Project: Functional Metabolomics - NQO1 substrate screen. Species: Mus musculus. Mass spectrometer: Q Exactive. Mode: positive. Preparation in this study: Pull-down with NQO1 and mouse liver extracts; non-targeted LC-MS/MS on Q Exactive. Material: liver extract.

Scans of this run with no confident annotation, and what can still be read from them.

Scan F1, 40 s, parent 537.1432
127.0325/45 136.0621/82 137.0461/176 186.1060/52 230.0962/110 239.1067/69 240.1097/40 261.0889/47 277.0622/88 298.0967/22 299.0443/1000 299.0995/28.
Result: Formula: undetermined. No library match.

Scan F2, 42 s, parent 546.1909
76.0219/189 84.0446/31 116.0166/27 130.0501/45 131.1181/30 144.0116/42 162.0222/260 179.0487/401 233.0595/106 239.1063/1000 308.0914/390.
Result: Formula candidates: C26H32N3O8S+ (100% of fragment height). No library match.

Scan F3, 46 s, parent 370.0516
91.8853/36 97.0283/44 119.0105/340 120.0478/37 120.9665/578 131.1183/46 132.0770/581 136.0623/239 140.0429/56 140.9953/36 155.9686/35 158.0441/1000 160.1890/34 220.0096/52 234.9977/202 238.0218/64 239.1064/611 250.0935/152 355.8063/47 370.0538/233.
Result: C10H14N5NaO7P+; most likely C10H14N5O7P as [M+Na]+. No structure assigned. Estimated probability 0.78.
Assigned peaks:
97.0283: C5H5O2+
119.0105: C5H4NaO2+
132.0770: C4H10N3O2+
136.0623: C5H6N5+
140.0429: C3H7N3NaO2+
234.9977: C5H9NaO7P+ (C5H5N5 lost)
370.0538: C10H14N5NaO7P+ precursor
